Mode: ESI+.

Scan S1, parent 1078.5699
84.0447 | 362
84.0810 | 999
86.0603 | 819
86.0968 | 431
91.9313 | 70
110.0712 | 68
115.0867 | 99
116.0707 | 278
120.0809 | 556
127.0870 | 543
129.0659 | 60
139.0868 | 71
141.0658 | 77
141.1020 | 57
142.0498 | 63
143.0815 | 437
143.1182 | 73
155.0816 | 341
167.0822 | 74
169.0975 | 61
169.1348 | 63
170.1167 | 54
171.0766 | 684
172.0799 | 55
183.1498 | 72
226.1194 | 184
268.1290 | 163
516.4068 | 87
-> Low-mass fragments fit 171.0766 C7H11N2O3+, 169.0975 C8H13N2O2+, 167.0822 C8H11N2O2+, 155.0816 C7H11N2O2+, 143.1182 C7H15N2O+, 143.0815 C6H11N2O2+, 142.0498 C6H8NO3+, 141.1020 C7H13N2O+, 141.0658 C6H9N2O2+, 139.0868 C7H11N2O+, 129.0659 C5H9N2O2+, 127.0870 C6H11N2O+, 120.0809 C8H10N+, 116.0707 C5H10NO2+, 115.0867 C5H11N2O+, 110.0712 C5H8N3+, 86.0968 C5H12N+, 86.0603 C4H8NO+, 84.0810 C5H10N+, 84.0447 C4H6NO+. No confident formula. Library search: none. It comes off at 405 s.

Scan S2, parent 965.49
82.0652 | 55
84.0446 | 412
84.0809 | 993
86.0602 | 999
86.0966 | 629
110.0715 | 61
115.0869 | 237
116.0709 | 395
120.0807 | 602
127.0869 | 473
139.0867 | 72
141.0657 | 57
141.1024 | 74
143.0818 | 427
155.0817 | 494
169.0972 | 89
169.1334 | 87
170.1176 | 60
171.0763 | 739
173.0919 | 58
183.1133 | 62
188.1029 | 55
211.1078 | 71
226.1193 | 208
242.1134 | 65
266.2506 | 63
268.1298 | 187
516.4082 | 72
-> Low-mass fragments fit 173.0919 C7H13N2O3+, 171.0763 C7H11N2O3+, 170.1176 C9H16NO2+, 169.1334 C9H17N2O+, 169.0972 C8H13N2O2+, 155.0817 C7H11N2O2+, 143.0818 C6H11N2O2+, 141.1024 C7H13N2O+, 141.0657 C6H9N2O2+, 139.0867 C7H11N2O+, 127.0869 C6H11N2O+, 120.0807 C8H10N+, 116.0709 C5H10NO2+, 115.0869 C5H11N2O+, 110.0715 C5H8N3+, 86.0966 C5H12N+, 86.0602 C4H8NO+, 84.0809 C5H10N+, 84.0446 C4H6NO+, 82.0652 C5H8N+. No confident formula. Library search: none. It comes off at 406 s.

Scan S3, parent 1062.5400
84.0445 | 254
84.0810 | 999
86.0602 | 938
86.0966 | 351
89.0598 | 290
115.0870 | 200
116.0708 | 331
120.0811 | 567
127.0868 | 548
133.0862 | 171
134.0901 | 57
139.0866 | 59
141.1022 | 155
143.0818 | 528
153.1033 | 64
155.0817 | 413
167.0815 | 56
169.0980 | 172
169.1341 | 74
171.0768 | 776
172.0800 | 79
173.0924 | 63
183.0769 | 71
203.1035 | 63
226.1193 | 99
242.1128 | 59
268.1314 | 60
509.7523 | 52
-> Low-mass fragments fit 173.0924 C7H13N2O3+, 171.0768 C7H11N2O3+, 169.1341 C9H17N2O+, 167.0815 C8H11N2O2+, 155.0817 C7H11N2O2+, 143.0818 C6H11N2O2+, 141.1022 C7H13N2O+, 139.0866 C7H11N2O+, 133.0862 C6H13O3+, 127.0868 C6H11N2O+, 120.0811 C8H10N+, 116.0708 C5H10NO2+, 115.0870 C5H11N2O+, 89.0598 C4H9O2+, 86.0966 C5H12N+, 86.0602 C4H8NO+, 84.0810 C5H10N+, 84.0445 C4H6NO+. No confident formula. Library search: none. It comes off at 406 s.

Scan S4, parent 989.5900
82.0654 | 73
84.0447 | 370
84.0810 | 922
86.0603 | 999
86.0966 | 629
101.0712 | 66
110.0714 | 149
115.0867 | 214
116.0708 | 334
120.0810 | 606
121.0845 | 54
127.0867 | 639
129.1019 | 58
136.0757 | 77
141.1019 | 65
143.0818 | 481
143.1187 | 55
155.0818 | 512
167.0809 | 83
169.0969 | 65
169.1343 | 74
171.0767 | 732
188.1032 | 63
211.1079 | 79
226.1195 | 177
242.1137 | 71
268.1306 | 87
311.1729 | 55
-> Low-mass fragments fit 171.0767 C7H11N2O3+, 169.1343 C9H17N2O+, 169.0969 C8H13N2O2+, 155.0818 C7H11N2O2+, 143.0818 C6H11N2O2+, 141.1019 C7H13N2O+, 136.0757 C8H10NO+, 127.0867 C6H11N2O+, 120.0810 C8H10N+, 116.0708 C5H10NO2+, 115.0867 C5H11N2O+, 110.0714 C5H8N3+, 101.0712 C4H9N2O+, 86.0966 C5H12N+, 86.0603 C4H8NO+, 84.0810 C5H10N+, 84.0447 C4H6NO+, 82.0654 C5H8N+. No confident formula. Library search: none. It comes off at 408 s.

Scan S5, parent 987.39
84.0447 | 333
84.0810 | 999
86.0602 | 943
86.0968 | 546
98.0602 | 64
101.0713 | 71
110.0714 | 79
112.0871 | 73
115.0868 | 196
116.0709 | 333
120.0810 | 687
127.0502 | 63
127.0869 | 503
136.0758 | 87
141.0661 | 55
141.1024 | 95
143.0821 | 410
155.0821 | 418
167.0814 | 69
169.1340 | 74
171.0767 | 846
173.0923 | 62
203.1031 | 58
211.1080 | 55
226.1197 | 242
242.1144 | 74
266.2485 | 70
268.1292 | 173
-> Low-mass fragments fit 173.0923 C7H13N2O3+, 171.0767 C7H11N2O3+, 169.1340 C9H17N2O+, 167.0814 C8H11N2O2+, 155.0821 C7H11N2O2+, 143.0821 C6H11N2O2+, 141.1024 C7H13N2O+, 141.0661 C6H9N2O2+, 136.0758 C8H10NO+, 127.0869 C6H11N2O+, 127.0502 C5H7N2O2+, 120.0810 C8H10N+, 116.0709 C5H10NO2+, 115.0868 C5H11N2O+, 112.0871 C5H10N3+, 110.0714 C5H8N3+, 101.0713 C4H9N2O+, 98.0602 C5H8NO+, 86.0968 C5H12N+, 86.0602 C4H8NO+, 84.0810 C5H10N+, 84.0447 C4H6NO+. No confident formula. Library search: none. It comes off at 409 s.

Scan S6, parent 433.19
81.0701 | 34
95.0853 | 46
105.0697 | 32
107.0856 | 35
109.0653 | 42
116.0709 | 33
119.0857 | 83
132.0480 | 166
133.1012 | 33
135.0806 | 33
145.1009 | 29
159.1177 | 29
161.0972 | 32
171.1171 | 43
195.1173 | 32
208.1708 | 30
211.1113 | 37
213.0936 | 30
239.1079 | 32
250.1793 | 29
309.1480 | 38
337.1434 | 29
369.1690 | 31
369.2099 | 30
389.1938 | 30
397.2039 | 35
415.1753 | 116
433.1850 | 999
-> Low-mass fragments fit 171.1171 C13H15+, 145.1009 C11H13+, 135.0806 C9H11O+, 133.1012 C10H13+, 119.0857 C9H11+, 116.0709 C5H10NO2+, 109.0653 C7H9O+, 107.0856 C8H11+, 105.0697 C8H9+, 95.0853 C7H11+, 81.0701 C6H9+. No confident formula. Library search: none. It comes off at 409 s.

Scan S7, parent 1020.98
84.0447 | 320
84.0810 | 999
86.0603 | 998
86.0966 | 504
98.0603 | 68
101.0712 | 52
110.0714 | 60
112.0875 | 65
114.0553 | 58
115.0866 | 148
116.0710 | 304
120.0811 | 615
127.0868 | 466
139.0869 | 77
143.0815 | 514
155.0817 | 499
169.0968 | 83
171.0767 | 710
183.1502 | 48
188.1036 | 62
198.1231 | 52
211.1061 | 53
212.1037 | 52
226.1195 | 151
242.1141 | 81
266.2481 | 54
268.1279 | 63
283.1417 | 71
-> Low-mass fragments fit 171.0767 C7H11N2O3+, 155.0817 C7H11N2O2+, 143.0815 C6H11N2O2+, 139.0869 C7H11N2O+, 127.0868 C6H11N2O+, 120.0811 C8H10N+, 116.0710 C5H10NO2+, 115.0866 C5H11N2O+, 114.0553 C5H8NO2+, 112.0875 C5H10N3+, 110.0714 C5H8N3+, 101.0712 C4H9N2O+, 98.0603 C5H8NO+, 86.0966 C5H12N+, 86.0603 C4H8NO+, 84.0810 C5H10N+, 84.0447 C4H6NO+. No confident formula. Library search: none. It comes off at 413 s.

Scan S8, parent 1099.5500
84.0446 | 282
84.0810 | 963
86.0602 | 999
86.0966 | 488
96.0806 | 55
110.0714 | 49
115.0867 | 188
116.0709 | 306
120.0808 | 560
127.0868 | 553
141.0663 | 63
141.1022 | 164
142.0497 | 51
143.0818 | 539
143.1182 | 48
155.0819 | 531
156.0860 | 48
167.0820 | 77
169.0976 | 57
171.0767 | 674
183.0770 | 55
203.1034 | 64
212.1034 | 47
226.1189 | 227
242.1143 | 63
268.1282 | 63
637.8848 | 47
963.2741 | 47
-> Low-mass fragments fit 171.0767 C7H11N2O3+, 169.0976 C8H13N2O2+, 167.0820 C8H11N2O2+, 155.0819 C7H11N2O2+, 143.0818 C6H11N2O2+, 142.0497 C6H8NO3+, 141.1022 C7H13N2O+, 141.0663 C6H9N2O2+, 127.0868 C6H11N2O+, 120.0808 C8H10N+, 116.0709 C5H10NO2+, 115.0867 C5H11N2O+, 96.0806 C6H10N+, 86.0966 C5H12N+, 86.0602 C4H8NO+, 84.0810 C5H10N+, 84.0446 C4H6NO+. No confident formula. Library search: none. It comes off at 414 s.

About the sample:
Source given for the study: environmental samples
Instrument: Q Exactive
Material: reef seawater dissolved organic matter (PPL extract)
Setting: coral reef, Moorea
Extract: solid-phase extraction (PPL)
Study: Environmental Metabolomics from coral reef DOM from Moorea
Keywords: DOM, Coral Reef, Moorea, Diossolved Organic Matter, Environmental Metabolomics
